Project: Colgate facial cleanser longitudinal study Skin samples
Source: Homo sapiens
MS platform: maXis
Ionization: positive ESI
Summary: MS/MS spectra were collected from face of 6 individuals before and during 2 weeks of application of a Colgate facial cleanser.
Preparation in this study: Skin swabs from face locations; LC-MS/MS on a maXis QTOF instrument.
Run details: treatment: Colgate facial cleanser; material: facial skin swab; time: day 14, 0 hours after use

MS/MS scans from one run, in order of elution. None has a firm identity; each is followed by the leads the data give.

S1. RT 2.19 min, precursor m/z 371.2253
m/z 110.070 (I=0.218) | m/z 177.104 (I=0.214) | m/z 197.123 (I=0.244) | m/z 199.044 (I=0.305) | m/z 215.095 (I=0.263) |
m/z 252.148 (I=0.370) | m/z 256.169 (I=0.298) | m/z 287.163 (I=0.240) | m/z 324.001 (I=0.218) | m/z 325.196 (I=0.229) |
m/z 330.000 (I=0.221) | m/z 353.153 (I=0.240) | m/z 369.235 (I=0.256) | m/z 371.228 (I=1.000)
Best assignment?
Ion formula C16H35O9+; adduct and structure open. A better scan would help confirm this. Some main peaks are unassigned, so the spectrum may be mixed.

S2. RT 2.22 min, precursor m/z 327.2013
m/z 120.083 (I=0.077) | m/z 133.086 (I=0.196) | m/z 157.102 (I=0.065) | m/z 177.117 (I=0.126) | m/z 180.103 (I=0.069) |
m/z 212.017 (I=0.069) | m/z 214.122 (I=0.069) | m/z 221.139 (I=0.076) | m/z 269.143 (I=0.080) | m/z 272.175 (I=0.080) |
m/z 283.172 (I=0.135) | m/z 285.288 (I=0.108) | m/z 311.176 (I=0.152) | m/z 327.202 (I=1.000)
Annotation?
Tentatively heptaethylene glycol, OCCOCCOCCOCCOCCOCCOCCO (C14H30O8, [M+H]+).

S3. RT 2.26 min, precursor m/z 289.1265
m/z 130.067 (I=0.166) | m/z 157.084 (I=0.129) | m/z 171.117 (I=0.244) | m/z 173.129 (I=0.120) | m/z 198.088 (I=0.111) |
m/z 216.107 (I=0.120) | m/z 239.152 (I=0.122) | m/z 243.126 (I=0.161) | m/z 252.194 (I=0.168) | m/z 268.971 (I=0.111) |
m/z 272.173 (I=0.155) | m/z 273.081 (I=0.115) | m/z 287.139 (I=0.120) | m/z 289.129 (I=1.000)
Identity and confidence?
Losses from the precursor: C5H8O4 to 157.084. By mass alone: 171.117 C13H15+. Formula: undetermined. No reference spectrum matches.

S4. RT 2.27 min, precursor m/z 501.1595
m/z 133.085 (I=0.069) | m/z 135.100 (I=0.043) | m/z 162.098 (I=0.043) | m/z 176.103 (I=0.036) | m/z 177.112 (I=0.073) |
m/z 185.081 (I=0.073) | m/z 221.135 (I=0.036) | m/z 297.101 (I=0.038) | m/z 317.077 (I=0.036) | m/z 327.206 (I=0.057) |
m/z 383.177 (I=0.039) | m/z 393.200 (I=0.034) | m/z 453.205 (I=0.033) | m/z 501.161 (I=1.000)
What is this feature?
Tentative composition C20H30NaO13+. A better scan would help confirm this.

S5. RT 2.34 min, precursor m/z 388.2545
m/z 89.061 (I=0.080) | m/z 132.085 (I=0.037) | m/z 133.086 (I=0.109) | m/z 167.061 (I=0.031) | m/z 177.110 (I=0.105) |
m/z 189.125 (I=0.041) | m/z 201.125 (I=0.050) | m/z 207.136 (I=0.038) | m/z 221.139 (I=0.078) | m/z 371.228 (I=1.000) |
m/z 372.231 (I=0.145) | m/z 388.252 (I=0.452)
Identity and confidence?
Losses from the precursor: NH3 to 371.228. Likely Octaethylene glycol, OCCOCCOCCOCCOCCOCCOCCOCCO (C16H34O9, [M+NH4]+). A better scan would help confirm this.
Ranked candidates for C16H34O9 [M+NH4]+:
- Octaethylene glycol, OCCOCCOCCOCCOCCOCCOCCOCCO 0.85
- something else 0.15

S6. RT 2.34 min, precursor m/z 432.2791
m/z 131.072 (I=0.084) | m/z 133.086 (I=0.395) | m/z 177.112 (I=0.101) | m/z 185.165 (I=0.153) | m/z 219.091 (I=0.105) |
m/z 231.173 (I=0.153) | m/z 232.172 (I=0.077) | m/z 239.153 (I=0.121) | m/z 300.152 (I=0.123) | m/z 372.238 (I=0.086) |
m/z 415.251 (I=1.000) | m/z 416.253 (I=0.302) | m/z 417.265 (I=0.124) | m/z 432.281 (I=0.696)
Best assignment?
Losses from the precursor: NH3 to 415.251. Tentative composition C18H42NO10+. This ion alone may not settle the call.

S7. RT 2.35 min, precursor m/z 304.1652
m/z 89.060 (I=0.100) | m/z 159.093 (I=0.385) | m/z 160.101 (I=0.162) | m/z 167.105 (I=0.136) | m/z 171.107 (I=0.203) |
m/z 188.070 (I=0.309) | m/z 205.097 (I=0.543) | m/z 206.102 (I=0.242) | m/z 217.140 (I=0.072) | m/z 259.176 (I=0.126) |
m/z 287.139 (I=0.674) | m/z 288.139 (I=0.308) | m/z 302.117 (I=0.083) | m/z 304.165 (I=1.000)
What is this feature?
Losses from the precursor: NH3 to 287.139. Ion C16H22N3O3+, likely [M+H]+ of C16H21N3O3; structure open.
Ranked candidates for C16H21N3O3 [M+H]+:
- Val-trp, CC(C)C(N)C(=O)NC(Cc1c[nH]c2ccccc12)C(=O)O 0.12
- 2-(2-aminopentanoylamino)-3-(1H-indol-3-yl)propanoic acid, CCCC(N)C(=O)NC(Cc1c[nH]c2ccccc12)C(=O)O 0.07
- something else 0.81

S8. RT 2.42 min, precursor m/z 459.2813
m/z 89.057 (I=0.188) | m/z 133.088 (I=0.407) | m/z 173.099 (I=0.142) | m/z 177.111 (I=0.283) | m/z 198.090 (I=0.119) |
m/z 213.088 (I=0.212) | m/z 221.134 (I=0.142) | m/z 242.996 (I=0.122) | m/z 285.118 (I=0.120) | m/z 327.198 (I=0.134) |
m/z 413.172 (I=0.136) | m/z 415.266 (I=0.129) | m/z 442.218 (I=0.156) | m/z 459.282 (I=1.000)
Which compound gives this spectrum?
Tentative composition C20H43O11+.

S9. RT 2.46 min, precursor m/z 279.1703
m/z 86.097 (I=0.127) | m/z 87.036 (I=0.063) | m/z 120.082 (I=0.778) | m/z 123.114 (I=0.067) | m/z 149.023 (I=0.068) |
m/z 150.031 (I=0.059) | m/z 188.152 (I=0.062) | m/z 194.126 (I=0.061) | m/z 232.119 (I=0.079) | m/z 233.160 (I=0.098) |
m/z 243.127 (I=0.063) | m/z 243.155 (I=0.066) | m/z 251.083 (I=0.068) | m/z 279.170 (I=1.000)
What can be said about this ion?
Ion C15H23N2O3+, likely [M+H]+ of C15H22N2O3; structure open.

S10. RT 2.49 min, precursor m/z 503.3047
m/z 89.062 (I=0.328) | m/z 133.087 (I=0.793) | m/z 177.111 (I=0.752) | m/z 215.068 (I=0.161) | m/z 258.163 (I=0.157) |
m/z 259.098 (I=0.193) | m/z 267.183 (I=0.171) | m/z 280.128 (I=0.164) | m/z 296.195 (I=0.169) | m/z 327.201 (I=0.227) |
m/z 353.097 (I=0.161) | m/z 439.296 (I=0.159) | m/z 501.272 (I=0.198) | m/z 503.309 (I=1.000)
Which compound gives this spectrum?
Likely undecaethylene glycol, OCCOCCOCCOCCOCCOCCOCCOCCOCCOCCOCCO (C22H46O12, [M+H]+).

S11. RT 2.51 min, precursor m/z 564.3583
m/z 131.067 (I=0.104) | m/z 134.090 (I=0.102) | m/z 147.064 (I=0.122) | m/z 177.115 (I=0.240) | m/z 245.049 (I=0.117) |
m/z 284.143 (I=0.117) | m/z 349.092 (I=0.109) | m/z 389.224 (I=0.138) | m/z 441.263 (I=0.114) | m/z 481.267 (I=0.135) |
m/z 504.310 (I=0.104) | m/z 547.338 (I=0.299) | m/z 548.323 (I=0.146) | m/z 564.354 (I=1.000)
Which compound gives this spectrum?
Tentative composition C24H54NO13+. A better scan would help confirm this.

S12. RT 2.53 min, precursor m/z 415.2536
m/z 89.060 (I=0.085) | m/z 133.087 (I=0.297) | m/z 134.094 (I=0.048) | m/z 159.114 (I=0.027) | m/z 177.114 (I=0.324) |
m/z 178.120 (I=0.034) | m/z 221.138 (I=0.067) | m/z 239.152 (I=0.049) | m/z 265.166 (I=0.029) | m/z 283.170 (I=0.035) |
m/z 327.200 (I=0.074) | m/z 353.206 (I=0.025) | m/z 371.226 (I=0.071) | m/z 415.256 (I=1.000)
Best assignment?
Likely Nonaethylene glycol, OCCOCCOCCOCCOCCOCCOCCOCCOCCO (C18H38O10, [M+H]+). Class: Organooxygen compounds.
Ranked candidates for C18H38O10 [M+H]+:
- Nonaethylene glycol, OCCOCCOCCOCCOCCOCCOCCOCCOCCO 0.80
- something else 0.20

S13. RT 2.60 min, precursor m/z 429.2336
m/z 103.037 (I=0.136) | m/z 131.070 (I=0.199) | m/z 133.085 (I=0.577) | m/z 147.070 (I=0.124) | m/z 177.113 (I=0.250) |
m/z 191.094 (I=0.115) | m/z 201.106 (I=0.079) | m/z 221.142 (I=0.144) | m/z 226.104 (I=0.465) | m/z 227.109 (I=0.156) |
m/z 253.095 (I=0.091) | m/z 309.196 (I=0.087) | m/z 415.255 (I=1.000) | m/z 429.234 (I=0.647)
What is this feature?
Tentative composition C18H37O11+. A better scan would help confirm this.

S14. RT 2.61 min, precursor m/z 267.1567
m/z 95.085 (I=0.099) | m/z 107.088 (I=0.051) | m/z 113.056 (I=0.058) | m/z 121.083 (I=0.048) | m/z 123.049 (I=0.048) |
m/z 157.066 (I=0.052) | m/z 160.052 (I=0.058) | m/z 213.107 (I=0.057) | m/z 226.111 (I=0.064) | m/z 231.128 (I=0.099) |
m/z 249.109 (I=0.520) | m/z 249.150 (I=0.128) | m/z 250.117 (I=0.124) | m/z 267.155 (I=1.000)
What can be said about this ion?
By mass alone: 95.085 C7H11+. Formula: undetermined. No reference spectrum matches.

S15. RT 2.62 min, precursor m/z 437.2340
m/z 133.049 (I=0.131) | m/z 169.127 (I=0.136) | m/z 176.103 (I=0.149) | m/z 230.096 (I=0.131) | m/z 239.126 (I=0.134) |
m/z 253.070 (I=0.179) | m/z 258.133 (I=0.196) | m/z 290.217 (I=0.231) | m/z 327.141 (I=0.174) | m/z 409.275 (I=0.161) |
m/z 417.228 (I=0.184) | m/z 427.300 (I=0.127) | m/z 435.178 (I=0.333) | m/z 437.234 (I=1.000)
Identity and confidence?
Ion formula C18H38NaO10+; adduct and structure open. This ion alone may not settle the call.
